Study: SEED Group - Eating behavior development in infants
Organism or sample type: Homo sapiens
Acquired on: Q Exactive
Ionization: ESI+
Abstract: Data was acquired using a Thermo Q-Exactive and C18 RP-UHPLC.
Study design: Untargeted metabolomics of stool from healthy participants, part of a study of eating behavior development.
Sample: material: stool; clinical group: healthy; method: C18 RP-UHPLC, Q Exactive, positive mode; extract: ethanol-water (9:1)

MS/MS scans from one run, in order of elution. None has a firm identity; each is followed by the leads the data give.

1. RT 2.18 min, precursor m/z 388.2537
328.2046:3,
327.2010:31 (C14H31O8+ (loss of C2H7NO)),
283.1745:3,
239.1488:3,
177.1121:16 (C8H17O4+),
134.0892:3,
133.0859:70,
89.0597:100 (C4H9O2+),
87.0441:4 (C4H7O2+),
62.0604:4
What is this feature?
Likely Octaethylene glycol, OCCOCCOCCOCCOCCOCCOCCOCCO (C16H34O9, [M+NH4]+). Class: Organooxygen compounds. Estimated probability 0.88.
Ranked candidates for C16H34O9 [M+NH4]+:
- Octaethylene glycol, OCCOCCOCCOCCOCCOCCOCCOCCO (88%)
- other (12%)

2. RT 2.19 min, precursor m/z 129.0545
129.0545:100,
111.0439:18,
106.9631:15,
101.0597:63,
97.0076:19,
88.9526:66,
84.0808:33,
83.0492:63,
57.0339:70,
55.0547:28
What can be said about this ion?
Precursor loses H2O to 111.0439, CO to 101.0597, CH2O2 to 83.0492, C2H2O3 to 55.0547. Low-mass fragments fit 111.0439 C6H7O2+, 101.0597 C5H9O2+, 83.0492 C5H7O+, 57.0339 C3H5O+, 55.0547 C4H7+. No formula scored well. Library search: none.

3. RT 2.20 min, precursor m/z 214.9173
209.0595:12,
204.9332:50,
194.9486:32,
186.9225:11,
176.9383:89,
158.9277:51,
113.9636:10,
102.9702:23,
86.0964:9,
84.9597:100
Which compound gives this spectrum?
Reads as inorganic or metal-containing ion. Estimated probability 0.80.

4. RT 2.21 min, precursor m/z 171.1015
153.0909:18 (C9H13O2+ (loss of H2O)),
125.0960:78 (C8H13O+ (loss of CH2O2)),
111.0804:100 (C7H11O+ (loss of C2H4O2)),
107.0854:32 (C8H11+ (loss of CH2O2 + H2O)),
93.0698:29 (C7H9+ (loss of C2H6O3)),
88.9526:42,
84.9597:20,
83.0856:29 (C6H11+ (loss of C3H4O3)),
69.0701:23 (C5H9+),
55.0547:18 (C4H7+)
What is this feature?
C9H15O3+; most likely C9H14O3 as [M+H]+. No structure assigned. Estimated probability 0.79.

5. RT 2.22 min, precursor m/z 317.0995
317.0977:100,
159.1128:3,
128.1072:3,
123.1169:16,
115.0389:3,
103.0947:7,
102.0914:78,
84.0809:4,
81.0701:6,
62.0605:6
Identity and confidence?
Low-mass fragments fit 123.1169 C9H15+, 102.0914 C5H12NO+, 84.0809 C5H10N+, 81.0701 C6H9+, 62.0605 C2H8NO+. No formula scored well. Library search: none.

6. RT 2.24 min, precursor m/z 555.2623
555.2625:100 (precursor),
394.2129:4,
393.2096:43 (C16H34NaO9+),
133.0857:3,
89.0598:6 (C4H9O2+),
87.0439:3 (C4H7O2+)
Which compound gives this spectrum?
C22H44NaO14+; most likely C22H44O14 as [M+Na]+. No structure assigned. Estimated probability 0.77.
Ranked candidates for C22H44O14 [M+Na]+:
- OCCOCCOCCOCCOCCOCCOCCOCCOC1OC(CO)C(O)C(O)C1O (in silico) (18%)
- other (82%)

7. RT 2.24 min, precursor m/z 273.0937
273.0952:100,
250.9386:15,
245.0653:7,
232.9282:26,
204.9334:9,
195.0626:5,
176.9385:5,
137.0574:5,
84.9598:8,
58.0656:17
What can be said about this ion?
Low-mass fragments fit 58.0656 C3H8N+. No formula scored well. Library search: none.

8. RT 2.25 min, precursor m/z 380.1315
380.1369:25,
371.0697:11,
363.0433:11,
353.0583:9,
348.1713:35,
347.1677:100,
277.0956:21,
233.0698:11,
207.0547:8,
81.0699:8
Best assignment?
The ion is C13H27KNO9+. Another ion of the same compound would help confirm this.

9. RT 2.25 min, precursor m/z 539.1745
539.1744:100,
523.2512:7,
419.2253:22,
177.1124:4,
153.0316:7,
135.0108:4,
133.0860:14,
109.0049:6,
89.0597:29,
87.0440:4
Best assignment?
Low-mass fragments fit 89.0597 C4H9O2+, 87.0440 C4H7O2+. No formula scored well. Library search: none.

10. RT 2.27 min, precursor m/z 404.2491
175.0965:9 (C8H15O4+),
157.0860:3,
133.0859:10,
131.0703:14 (C6H11O3+),
113.0596:10 (C6H9O2+),
95.0491:3,
89.0597:18 (C4H9O2+),
87.0441:100 (C4H7O2+),
73.0650:3,
73.0287:4 (C3H5O2+)
Identity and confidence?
Tentative composition C16H38NO10+. Another ion of the same compound would help confirm this. Estimated probability 0.90.

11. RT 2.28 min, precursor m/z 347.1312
347.1314:100 (precursor),
303.1045:4 (C11H20NaO8+ (loss of C2H4O)),
301.1263:1,
289.1260:1,
276.1138:1,
275.1097:22 (C10H20NaO7+ (loss of C3H4O2)),
217.1050:1 (C8H18NaO5+),
201.1234:1,
187.1080:1,
109.0760:13
Which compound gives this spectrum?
C13H24NaO9+; most likely C13H24O9 as [M+Na]+. No structure assigned. Class: Carboxylic acids and derivatives. A better scan would help confirm this. Estimated probability 0.90.

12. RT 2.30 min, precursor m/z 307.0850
307.0853:100 (precursor),
241.1081:14 (C13H13N4O+ (loss of H2O2S)),
204.0437:38 (C6H10N3O3S+),
184.0063:23 (C7H6NO3S+),
148.0505:10 (C7H6N3O+),
136.0392:10 (C7H6NO2+),
124.0869:32 (C6H10N3+),
123.0791:12 (C6H9N3+•),
120.0443:8 (C7H6NO+),
73.0286:15 (C3H5O2+)
What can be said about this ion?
Likely Cc1cc(C)nc(NS(=O)(=O)c2ccc(NC=O)cc2)n1 (C13H14N4O3S, [M+H]+). Class: Benzene and substituted derivatives. Estimated probability 0.72.
Ranked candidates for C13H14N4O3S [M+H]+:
- Cc1cc(C)nc(NS(=O)(=O)c2ccc(NC=O)cc2)n1 (72%)
- other (28%)

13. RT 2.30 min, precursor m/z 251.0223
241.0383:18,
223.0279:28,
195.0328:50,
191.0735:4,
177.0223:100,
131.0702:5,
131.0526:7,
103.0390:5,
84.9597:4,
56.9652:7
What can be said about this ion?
Probably not a sample metabolite as such: calcium adduct ion, CaC10H11O5+. Estimated probability 0.95.

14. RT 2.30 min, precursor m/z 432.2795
415.2564:7,
177.1122:16 (C8H17O4+),
175.0967:13 (C8H15O4+),
133.0859:66,
131.0703:15 (C6H11O3+),
113.0599:7 (C6H9O2+),
103.0391:6 (C4H7O3+),
89.0597:100 (C4H9O2+),
87.0441:86 (C4H7O2+),
86.0966:11
What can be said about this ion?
Likely Nonaethylene glycol, OCCOCCOCCOCCOCCOCCOCCOCCOCCO (C18H38O10, [M+NH4]+). Class: Organooxygen compounds. Estimated probability 0.76.
Ranked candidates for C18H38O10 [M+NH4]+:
- Nonaethylene glycol, OCCOCCOCCOCCOCCOCCOCCOCCOCCO (76%)
- other (24%)

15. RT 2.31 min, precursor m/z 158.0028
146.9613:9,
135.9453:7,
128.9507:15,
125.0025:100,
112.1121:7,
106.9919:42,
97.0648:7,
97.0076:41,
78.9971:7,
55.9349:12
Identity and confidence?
No formula scored well. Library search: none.

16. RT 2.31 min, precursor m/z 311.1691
283.1745:7 (C12H27O7+ (loss of CO)),
177.1121:7 (C8H17O4+),
133.0858:43,
107.0703:2,
90.0629:2,
89.0597:100 (C4H9O2+),
87.0441:8 (C4H7O2+),
73.0286:76 (C3H5O2+)
Annotation?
Likely O=COCCOCCOCCOCCOCCOCCO (C13H26O8, [M+H]+). Class: Carboxylic acids and derivatives. Estimated probability 0.71.
Ranked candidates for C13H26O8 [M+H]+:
- O=COCCOCCOCCOCCOCCOCCO (71%)
- O=C(O)CCOCCOCCOCCOCCOCCO (3%)
- other (26%)

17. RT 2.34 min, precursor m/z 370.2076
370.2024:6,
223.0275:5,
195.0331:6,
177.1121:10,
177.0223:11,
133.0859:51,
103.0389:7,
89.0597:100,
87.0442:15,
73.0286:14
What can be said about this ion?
Low-mass fragments fit 103.0389 C4H7O3+, 89.0597 C4H9O2+, 87.0442 C4H7O2+, 73.0286 C3H5O2+. Candidate ion formulas, none certain: C15H32NO9+ (77% of fragment height). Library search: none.

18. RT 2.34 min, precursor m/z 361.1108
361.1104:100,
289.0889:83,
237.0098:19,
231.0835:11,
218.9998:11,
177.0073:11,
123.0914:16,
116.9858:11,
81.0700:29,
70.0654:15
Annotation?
Probably not a sample metabolite as such: calcium adduct ion, CaC13H25N2O5S+. Estimated probability 0.52.

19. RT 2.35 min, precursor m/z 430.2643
430.2648:17 (precursor),
385.2069:13 (C16H33O10+ (loss of C2H7N)),
367.1962:13 (C16H31O9+ (loss of C2H9NO)),
191.0914:19 (C8H15O5+),
177.1121:14 (C8H17O4+),
147.0652:25 (C6H11O4+),
133.0859:46,
103.0390:100 (C4H7O3+),
89.0597:55 (C4H9O2+),
87.0441:23 (C4H7O2+)
Annotation?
Tentatively CCOC(=O)COCCOCCOCCOCCOCCOCCOCCO (C18H36O10, [M+NH4]+). Class: Carboxylic acids and derivatives. Estimated probability 0.68.
Ranked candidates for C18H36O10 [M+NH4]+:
- CCOC(=O)COCCOCCOCCOCCOCCOCCOCCO (68%)
- COC(=O)CCOCCOCCOCCOCCOCCOCCOCCO (5%)
- other (27%)

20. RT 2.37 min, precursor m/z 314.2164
298.1940:3,
297.1901:35 (C13H29O7+ (loss of NH3)),
177.1122:10,
147.1015:27 (C7H15O3+),
133.0859:43,
104.0786:3,
103.0753:100 (C5H11O2+),
89.0597:73 (C4H9O2+),
87.0440:4,
59.0496:68 (C3H7O+)
Identity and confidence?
Likely hexaethylene glycol monomethyl ether, COCCOCCOCCOCCOCCOCCO (C13H28O7, [M+NH4]+). Class: Organooxygen compounds. Estimated probability 0.78.
Ranked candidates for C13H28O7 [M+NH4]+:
- hexaethylene glycol monomethyl ether, COCCOCCOCCOCCOCCOCCO (78%)
- other (22%)

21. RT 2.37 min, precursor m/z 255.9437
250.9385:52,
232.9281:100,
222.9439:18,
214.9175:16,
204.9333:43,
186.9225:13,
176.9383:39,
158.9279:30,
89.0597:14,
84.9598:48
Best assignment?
Reads as inorganic or metal-containing ion. Estimated probability 0.80.

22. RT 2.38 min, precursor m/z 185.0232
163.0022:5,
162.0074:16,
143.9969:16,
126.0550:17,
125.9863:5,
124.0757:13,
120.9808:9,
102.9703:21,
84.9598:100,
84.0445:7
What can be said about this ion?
Probably not a sample metabolite as such: calcium adduct ion, CaC5H9N2O3+. Estimated probability 0.68.

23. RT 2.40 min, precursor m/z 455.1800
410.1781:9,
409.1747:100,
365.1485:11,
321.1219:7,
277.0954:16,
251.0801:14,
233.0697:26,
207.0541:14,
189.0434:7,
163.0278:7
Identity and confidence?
Reads as metal adduct ion. Estimated probability 0.56.

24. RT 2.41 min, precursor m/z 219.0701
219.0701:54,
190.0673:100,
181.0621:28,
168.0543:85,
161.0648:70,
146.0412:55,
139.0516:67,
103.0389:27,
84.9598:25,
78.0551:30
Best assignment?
Low-mass fragments fit 103.0389 C4H7O3+. No formula scored well. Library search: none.

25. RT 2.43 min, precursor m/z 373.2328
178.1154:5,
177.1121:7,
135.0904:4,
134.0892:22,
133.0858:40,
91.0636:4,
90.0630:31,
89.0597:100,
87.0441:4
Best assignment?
Low-mass fragments fit 89.0597 C4H9O2+. No formula scored well. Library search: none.

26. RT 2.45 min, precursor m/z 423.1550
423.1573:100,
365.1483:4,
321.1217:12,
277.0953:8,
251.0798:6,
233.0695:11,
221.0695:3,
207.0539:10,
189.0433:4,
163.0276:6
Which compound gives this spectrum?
Reads as metal adduct ion. Estimated probability 0.51.

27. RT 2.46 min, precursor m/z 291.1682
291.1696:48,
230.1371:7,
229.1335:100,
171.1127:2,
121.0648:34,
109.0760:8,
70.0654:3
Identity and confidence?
Low-mass fragments fit 121.0648 C8H9O+, 109.0760 C6H9N2+. No formula scored well. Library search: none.

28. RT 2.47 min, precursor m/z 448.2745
219.1228:4 (C10H19O5+),
177.1120:3,
175.0965:4 (C8H15O4+),
133.0859:11,
131.0702:13 (C6H11O3+),
113.0596:13 (C6H9O2+),
95.0491:4,
89.0597:24 (C4H9O2+),
87.0441:100 (C4H7O2+),
73.0286:5 (C3H5O2+)
Which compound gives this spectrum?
Tentative composition C18H42NO11+. Estimated probability 0.66.

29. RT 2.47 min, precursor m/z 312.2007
312.2008:25 (precursor),
209.1383:7 (C9H21O5+),
177.1120:8 (C8H17O4+),
175.0964:22,
133.0858:51,
131.0702:31 (C6H11O3+),
103.0753:12 (C5H11O2+),
89.0597:87 (C4H9O2+),
87.0441:100 (C4H7O2+),
59.0496:13 (C3H7O+)
What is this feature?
C13H30NO7+; most likely C13H26O7 as [M+NH4]+. No structure assigned. Estimated probability 0.80.
Ranked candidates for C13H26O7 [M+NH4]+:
- COCCOCCOCCOCCOCCC(=O)OC (29%)
- OCCOCCOCCOCCOCCOCC1CO1 (4%)
- COCCOCCOCCOCCOCCOCC=O (4%)
- other (63%)

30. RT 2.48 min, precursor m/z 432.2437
385.2072:11 (C16H33O10+ (loss of CH5NO)),
195.1126:23,
177.1121:19 (C8H17O4+),
147.0652:13 (C6H11O4+),
133.0859:67,
131.0703:16 (C6H11O3+),
104.0424:9,
103.0389:98 (C4H7O3+),
89.0597:100 (C4H9O2+),
87.0441:59 (C4H7O2+)
Which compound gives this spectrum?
Tentative composition C17H38NO11+. Estimated probability 0.69.
Ranked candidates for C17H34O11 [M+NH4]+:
- O=C(O)OCCOCCOCCOCCOCCOCCOCCOCCO (49%)
- other (51%)

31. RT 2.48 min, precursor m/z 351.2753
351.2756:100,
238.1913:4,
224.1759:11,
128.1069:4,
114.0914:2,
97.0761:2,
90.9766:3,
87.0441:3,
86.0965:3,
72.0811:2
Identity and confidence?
Low-mass fragments fit 128.1069 C7H14NO+, 114.0914 C6H12NO+, 97.0761 C5H9N2+, 87.0441 C4H7O2+, 86.0965 C5H12N+, 72.0811 C4H10N+. Candidate ion formulas, none certain: C19H35N4O2+ (91% of fragment height). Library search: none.

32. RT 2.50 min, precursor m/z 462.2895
445.2643:9 (C19H41O11+ (loss of NH3)),
177.1121:15 (C8H17O4+),
133.0859:61,
131.0702:6 (C6H11O3+),
119.0704:6 (C5H11O3+),
103.0389:9 (C4H7O3+),
101.0597:13 (C5H9O2+),
89.0597:100 (C4H9O2+),
87.0441:27 (C4H7O2+),
57.0339:6 (C3H5O+)
Which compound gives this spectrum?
Tentatively OCCOCCOCCOCCOCCOCCOCCOCCOCCOCO or a related isomer (C19H40O11, [M+NH4]+). Estimated probability 0.51.
Ranked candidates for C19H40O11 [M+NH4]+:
- OCCOCCOCCOCCOCCOCCOCCOCCOCC(O)CO (in silico) (8%)
- OCCOCCOCCOCCOCCOCCOCCOCCOCCOCO (3%)
- other (89%)

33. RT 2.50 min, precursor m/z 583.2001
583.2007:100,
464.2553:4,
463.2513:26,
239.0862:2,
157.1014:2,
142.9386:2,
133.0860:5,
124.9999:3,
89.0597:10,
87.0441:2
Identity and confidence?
Low-mass fragments fit 157.1014 C12H13+, 89.0597 C4H9O2+, 87.0441 C4H7O2+. No formula scored well. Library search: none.

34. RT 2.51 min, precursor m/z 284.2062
267.1798:40 (C12H27O6+ (loss of NH3)),
239.1487:5 (C10H23O6+ (loss of C2H7N)),
177.1120:9,
161.1172:14,
150.0549:8,
133.0858:49,
117.0909:71 (C6H13O2+),
90.0629:4,
89.0597:100 (C4H9O2+),
73.0650:66 (C4H9O+)
Identity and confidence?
Tentatively 3,6,9,12,15-Pentaoxaheptadecan-1-ol, CCOCCOCCOCCOCCOCCO (C12H26O6, [M+NH4]+). Class: Organooxygen compounds. Estimated probability 0.62.
Ranked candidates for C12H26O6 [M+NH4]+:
- 3,6,9,12,15-Pentaoxaheptadecan-1-ol, CCOCCOCCOCCOCCOCCO (62%)
- other (38%)
